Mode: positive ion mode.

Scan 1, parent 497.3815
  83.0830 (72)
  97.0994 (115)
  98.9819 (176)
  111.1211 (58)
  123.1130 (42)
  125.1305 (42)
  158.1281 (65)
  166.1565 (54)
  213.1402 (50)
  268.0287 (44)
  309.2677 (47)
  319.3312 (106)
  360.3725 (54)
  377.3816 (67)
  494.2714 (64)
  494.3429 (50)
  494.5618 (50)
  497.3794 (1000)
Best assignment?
Fragments with one fitting formula: 125.1305 C9H17+, 97.0994 C7H13+, 83.0830 C6H11+. No formula scored well. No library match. It comes off at 518 s.

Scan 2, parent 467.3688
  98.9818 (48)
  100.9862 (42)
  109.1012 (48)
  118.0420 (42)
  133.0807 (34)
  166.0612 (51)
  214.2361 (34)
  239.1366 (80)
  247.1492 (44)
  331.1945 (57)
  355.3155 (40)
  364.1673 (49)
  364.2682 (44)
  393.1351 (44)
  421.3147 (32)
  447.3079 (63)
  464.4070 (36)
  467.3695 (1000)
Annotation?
Best ion formula, uncertain: C26H52NaO5+. This ion alone may not settle the call. It comes off at 523 s.

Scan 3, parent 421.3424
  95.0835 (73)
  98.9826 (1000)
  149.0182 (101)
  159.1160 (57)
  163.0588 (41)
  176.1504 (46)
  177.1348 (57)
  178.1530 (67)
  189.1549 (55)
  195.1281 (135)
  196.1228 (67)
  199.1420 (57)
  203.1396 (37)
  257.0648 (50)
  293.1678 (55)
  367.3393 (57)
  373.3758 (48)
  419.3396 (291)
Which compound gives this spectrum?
Best ion formula, uncertain: C28H46NaO+. This ion alone may not settle the call. It comes off at 522 s.
Fragment ions: 159.1160 C12H15+

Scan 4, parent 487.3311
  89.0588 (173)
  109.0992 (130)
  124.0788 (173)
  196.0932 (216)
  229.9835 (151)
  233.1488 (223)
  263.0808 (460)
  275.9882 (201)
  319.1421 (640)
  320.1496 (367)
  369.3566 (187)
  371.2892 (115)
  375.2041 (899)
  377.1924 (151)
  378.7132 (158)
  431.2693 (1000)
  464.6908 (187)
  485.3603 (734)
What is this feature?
Precursor loses C4H8 to 431.2693. Fragments with one fitting formula: 89.0588 C4H9O2+. Commonly read as 89.0588 (polyethylene glycol unit), though other structures fit. No formula scored well. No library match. It comes off at 514 s.

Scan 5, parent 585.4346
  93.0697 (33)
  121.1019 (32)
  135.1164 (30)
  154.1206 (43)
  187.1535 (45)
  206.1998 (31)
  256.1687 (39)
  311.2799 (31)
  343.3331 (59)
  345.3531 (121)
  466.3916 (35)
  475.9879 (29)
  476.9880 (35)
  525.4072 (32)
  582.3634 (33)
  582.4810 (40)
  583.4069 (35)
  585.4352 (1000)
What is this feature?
Best ion formula, uncertain: C31H62NaO8+. This scan alone may not settle the call. It comes off at 512 s.

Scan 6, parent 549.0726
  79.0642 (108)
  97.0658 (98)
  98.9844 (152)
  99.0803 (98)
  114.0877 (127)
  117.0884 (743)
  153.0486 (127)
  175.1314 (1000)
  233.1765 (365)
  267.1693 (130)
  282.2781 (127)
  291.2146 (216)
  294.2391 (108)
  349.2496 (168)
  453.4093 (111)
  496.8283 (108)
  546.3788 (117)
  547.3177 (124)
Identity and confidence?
Fragments with one fitting formula: 97.0658 C6H9O+. No formula scored well. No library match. It comes off at 528 s.

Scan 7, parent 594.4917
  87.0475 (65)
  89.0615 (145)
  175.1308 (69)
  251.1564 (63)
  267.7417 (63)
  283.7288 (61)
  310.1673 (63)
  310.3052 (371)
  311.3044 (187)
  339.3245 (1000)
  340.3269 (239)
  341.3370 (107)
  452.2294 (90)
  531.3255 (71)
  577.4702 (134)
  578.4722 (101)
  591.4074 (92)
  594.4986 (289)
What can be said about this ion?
Best ion formula, uncertain: C32H68NO8+. This scan alone may not settle the call. It comes off at 520 s.

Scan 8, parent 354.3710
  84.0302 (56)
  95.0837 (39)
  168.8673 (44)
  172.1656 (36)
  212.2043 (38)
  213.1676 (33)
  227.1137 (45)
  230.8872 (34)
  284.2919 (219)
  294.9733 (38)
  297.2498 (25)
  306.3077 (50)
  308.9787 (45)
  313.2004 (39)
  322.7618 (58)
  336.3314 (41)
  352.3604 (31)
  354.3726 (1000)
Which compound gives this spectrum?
Composition C23H48NO+; not identified further. This scan alone may not settle the call. It comes off at 521 s.

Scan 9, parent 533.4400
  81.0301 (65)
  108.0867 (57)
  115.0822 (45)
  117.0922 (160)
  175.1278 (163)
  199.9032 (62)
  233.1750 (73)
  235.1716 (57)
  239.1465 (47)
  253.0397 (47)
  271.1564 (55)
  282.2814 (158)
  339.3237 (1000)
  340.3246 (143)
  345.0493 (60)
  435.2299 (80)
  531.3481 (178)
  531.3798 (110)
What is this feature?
C30H61O7+; most likely C30H60O7 as [M+H]+. No structure assigned. This scan alone may not settle the call. It comes off at 521 s.
Fragment ions: 233.1750 C12H25O4+; 239.1465 C10H23O6+; 339.3237 C22H43O2+
Possible structures for C30H60O7 [M+H]+ (probability): CCCCCCCCCCCCCCCCCCCC(=O)OCCOCCOCCOCCOCCO (in silico) 0.16; not listed 0.84

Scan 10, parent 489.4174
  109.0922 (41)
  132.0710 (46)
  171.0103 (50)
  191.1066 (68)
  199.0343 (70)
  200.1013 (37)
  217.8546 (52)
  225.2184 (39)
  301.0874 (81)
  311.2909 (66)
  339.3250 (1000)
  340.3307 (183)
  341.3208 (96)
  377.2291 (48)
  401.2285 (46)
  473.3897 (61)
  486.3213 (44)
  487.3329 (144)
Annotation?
Best ion formula, uncertain: C28H57O6+. This scan alone may not settle the call. It comes off at 522 s.
Fragment ions: 191.1066 C12H15O2+; 311.2909 C20H39O2+; 339.3250 C22H43O2+; 341.3208 C25H41+

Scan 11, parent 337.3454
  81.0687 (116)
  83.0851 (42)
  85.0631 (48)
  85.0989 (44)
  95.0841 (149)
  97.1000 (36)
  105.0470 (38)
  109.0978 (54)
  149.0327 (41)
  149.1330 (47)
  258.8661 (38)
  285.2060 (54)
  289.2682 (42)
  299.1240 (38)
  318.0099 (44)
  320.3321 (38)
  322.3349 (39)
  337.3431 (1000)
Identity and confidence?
Best ion formula, uncertain: C23H45O+. This scan alone may not settle the call. It comes off at 519 s.

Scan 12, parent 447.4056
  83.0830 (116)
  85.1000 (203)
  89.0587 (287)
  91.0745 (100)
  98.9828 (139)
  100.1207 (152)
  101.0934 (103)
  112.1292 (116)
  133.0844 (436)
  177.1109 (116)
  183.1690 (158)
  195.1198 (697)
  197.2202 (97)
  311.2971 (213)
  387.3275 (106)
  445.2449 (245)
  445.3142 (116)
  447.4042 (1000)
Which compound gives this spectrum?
Tentatively 2-[2-[2-(2-octadecoxyethoxy)ethoxy]ethoxy]ethanol, CCCCCCCCCCCCCCCCCCOCCOCCOCCOCCO or a related isomer (C26H54O5, [M+H]+). This scan alone may not settle the call. It comes off at 513 s.
Fragment ions: 83.0830 C6H11+; 85.1000 C6H13+; 91.0745 C4H11O2+; 195.1198 C8H19O5+; 447.4042 precursor
Possible structures for C26H54O5 [M+H]+ (probability): 2-[2-[2-(2-octadecoxyethoxy)ethoxy]ethoxy]ethanol, CCCCCCCCCCCCCCCCCCOCCOCCOCCOCCO 0.63; not listed 0.37

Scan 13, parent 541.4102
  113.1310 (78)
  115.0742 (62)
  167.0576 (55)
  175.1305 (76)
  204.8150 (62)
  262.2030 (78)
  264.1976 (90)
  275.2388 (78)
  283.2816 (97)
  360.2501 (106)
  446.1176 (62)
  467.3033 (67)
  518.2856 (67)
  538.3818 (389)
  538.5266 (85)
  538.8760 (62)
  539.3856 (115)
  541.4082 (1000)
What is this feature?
Best ion formula, uncertain: C29H58NaO7+. This ion alone may not settle the call. It comes off at 516 s.

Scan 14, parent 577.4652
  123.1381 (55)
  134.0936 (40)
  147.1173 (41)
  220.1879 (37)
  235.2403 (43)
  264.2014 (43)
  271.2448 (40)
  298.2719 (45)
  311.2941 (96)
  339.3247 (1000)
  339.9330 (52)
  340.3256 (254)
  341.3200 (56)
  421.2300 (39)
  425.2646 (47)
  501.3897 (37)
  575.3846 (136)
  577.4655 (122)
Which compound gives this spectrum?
Best ion formula, uncertain: C32H65O8+. This scan alone may not settle the call. It comes off at 520 s.
Fragment ions: 147.1173 C11H15+; 235.2403 C17H31+; 311.2941 C20H39O2+; 339.3247 C22H43O2+; 577.4655 precursor

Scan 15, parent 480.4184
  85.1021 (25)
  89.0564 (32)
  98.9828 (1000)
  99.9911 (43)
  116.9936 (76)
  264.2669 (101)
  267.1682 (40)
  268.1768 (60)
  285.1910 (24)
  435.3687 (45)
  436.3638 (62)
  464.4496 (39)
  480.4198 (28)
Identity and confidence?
C26H59NO4P+; most likely C26H55O4P as [M+NH4]+. No structure assigned. Likely class: Organic phosphoric acids and derivatives. It comes off at 528 s.
Fragment ions: 98.9828 H4O4P+; 480.4198 precursor
Possible structures for C26H55O4P [M+NH4]+ (probability): didodecyl ethyl phosphate, CCCCCCCCCCCCOP(=O)(OCC)OCCCCCCCCCCCC 0.30; not listed 0.70

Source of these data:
Source: Homo sapiens
Mass spectrometer: maXis impact HD
Sample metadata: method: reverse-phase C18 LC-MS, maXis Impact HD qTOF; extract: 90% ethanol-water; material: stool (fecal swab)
Title: American Gut Phase 1 - Metabolomics
Keywords: human, stool, fecal, metabolome
